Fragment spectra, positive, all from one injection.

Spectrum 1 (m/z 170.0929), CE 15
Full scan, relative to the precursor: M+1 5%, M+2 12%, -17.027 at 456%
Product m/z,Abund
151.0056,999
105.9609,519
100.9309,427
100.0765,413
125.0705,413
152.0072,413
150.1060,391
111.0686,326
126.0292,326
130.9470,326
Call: Ion formula C7H12N3O2+; adduct and structure open. A better scan would help confirm this. Much of the strong signal is not assigned to this ion. Eluted at 81 s.

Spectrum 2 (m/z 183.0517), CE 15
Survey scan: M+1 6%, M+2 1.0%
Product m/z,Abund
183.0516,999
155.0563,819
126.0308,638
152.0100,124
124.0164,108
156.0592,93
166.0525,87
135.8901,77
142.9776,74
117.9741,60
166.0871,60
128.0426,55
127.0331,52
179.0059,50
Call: C6H7N4O3+; most likely C6H6N4O3 as [M+H]+. No structure assigned. Likely class: Imidazopyrimidines. A better scan would help confirm this. Confidence 0.93. Eluted at 99 s.
Ranked candidates for C6H6N4O3 [M+H]+: 1-methyluric acid, Cn1c(=O)[nH]c2[nH]c(=O)[nH]c2c1=O, p=0.44 | CN1C(=O)NC(=N)C(=NC=O)C1=O, p=0.11 | 2-methoxy-7,9-dihydro-1H-purine-6,8-dione, COc1nc2[nH]c(=O)[nH]c2c(=O)[nH]1, p=0.05 | other, p=0.40

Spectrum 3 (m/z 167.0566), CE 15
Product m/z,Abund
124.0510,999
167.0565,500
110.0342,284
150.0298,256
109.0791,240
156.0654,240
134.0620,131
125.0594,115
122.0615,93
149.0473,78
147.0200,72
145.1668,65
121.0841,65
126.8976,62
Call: C6H7N4O2+; most likely C6H6N4O2 as [M+H]+. No structure assigned. A better scan would help confirm this. Confidence 0.82. Eluted at 92 s.

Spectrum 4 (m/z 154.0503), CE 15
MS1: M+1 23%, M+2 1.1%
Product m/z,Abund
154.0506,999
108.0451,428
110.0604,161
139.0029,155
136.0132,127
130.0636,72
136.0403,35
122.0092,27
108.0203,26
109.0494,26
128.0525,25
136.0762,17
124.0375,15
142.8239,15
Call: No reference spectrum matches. No confident formula. Mass differences fit CO2 to 110.0604, CH2O2 to 108.0451. Eluted at 100 s.

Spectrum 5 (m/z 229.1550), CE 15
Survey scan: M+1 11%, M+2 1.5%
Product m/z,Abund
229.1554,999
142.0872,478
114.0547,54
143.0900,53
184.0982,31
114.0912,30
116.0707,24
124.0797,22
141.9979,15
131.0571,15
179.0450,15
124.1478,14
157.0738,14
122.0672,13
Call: Main product ions: 184.0982 C9H14NO3+, 142.0872 C7H12NO2+, 114.0912 C6H12NO+, 114.0547 C5H8NO2+. Tentatively Tmap, CC(C(=O)N1CCCC1C(=O)[O-])[N+](C)(C)C (C11H21N2O3, [M]+). Confidence 0.64. Eluted at 83 s.
Ranked candidates: Tmap, CC(C(=O)N1CCCC1C(=O)[O-])[N+](C)(C)C as [M]+, p=0.64 | C[N+](C)(C)CCC(=O)N1CCCC1C(=O)O as [M]+ (in silico), p=0.03 | other, p=0.33

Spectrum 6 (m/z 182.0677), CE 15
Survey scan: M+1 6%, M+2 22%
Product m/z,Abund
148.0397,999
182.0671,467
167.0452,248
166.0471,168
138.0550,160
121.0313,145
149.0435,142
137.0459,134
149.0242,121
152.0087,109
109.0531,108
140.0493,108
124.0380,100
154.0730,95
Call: Ion formula C6H8N5O2+; adduct and structure open. A better scan would help confirm this. Much of the strong signal is not assigned to this ion. Eluted at 88 s.

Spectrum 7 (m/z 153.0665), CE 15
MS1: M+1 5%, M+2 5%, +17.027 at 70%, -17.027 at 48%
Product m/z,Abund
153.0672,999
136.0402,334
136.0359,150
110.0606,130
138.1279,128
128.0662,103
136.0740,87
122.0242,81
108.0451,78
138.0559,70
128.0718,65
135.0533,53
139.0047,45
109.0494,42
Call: Fragment formulas: 136.0402 C7H6NO2+, 122.0242 C6H4NO2+, 110.0606 C6H8NO+, 108.0451 C6H6NO+. Tentative composition C7H9N2O2+. Eluted at 78 s.

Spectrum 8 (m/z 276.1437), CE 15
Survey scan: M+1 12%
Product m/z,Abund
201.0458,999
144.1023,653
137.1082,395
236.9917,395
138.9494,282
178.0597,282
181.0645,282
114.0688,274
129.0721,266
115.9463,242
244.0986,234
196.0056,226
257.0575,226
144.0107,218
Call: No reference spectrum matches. No confident formula. Mass differences fit C5H8O4 to 144.1023. Low-mass fragments fit 137.1082 C8H13N2+. Eluted at 87 s.

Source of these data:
Acquired on: Waters SYNAPT G2-S
